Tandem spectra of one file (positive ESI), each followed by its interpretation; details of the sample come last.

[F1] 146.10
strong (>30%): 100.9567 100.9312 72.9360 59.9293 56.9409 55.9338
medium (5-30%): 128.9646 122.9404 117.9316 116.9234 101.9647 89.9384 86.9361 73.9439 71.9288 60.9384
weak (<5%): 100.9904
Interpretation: Reads as inorganic or metal-containing ion. Retention time: 17 s.

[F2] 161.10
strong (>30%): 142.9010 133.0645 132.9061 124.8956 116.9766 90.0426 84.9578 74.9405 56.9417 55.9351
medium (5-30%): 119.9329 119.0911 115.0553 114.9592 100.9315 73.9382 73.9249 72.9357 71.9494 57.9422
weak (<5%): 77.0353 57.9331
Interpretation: Reads as inorganic or metal-containing ion. Retention time: 17 s.

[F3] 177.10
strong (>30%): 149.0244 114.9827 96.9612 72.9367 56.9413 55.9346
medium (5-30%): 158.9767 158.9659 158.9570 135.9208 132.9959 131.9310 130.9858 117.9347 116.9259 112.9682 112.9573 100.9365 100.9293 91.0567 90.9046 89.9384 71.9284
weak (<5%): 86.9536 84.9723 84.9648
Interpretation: Reads as inorganic or metal-containing ion. Retention time: 17 s.

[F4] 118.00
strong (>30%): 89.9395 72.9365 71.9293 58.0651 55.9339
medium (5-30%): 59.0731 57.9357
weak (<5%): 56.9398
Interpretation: Reads as inorganic or metal-containing ion. Retention time: 17 s.

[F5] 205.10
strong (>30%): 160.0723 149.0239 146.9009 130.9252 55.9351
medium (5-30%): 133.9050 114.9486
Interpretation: Reads as inorganic or metal-containing ion. A better scan would help confirm this. Retention time: 17 s.

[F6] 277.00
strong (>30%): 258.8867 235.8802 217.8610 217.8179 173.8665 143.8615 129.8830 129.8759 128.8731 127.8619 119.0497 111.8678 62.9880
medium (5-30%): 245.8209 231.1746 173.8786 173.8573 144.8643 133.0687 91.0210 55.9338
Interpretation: Reads as inorganic or metal-containing ion. A better scan would help confirm this. Retention time: 17 s.

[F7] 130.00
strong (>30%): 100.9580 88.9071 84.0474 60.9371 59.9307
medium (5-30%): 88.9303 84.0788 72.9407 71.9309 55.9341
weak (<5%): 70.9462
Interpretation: Reads as inorganic or metal-containing ion. Retention time: 17 s.

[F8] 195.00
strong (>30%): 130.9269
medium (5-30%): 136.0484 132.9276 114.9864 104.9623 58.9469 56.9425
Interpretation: Reads as inorganic or metal-containing ion. Retention time: 18 s.

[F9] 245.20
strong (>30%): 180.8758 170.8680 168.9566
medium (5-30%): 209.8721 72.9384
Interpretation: Reads as inorganic or metal-containing ion. A better scan would help confirm this. Retention time: 18 s.

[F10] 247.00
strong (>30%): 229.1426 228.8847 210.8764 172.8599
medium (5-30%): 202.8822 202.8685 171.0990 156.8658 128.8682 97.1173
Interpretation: Reads as inorganic or metal-containing ion. A better scan would help confirm this. Retention time: 18 s.

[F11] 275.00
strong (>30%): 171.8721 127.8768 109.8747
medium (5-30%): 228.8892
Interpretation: Reads as inorganic or metal-containing ion. A better scan would help confirm this. Retention time: 18 s.

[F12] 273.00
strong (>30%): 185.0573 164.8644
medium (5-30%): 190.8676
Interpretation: Reads as inorganic or metal-containing ion. A better scan would help confirm this. Retention time: 18 s.

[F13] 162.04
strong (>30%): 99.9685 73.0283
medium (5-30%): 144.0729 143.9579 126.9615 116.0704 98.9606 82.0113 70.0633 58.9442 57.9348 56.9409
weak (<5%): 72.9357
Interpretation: Small ions: 73.0283 C3H5O2+. No confident formula. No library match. Retention time: 18 s.

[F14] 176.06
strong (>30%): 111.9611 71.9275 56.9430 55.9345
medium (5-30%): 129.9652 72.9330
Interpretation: Reads as inorganic or metal-containing ion. Retention time: 18 s.

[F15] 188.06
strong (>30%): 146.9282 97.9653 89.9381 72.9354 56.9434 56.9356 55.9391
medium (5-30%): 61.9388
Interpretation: Reads as inorganic or metal-containing ion. A better scan would help confirm this. Retention time: 19 s.

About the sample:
Sample origin: Mus musculus
Instrument: ABI Sciex 5600 TripleTOF
Study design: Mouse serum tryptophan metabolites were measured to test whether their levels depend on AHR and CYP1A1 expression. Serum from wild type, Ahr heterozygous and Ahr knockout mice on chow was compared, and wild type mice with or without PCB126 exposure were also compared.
Treatment: none (chow diet)
Material: serum
Genotype: wild type
Run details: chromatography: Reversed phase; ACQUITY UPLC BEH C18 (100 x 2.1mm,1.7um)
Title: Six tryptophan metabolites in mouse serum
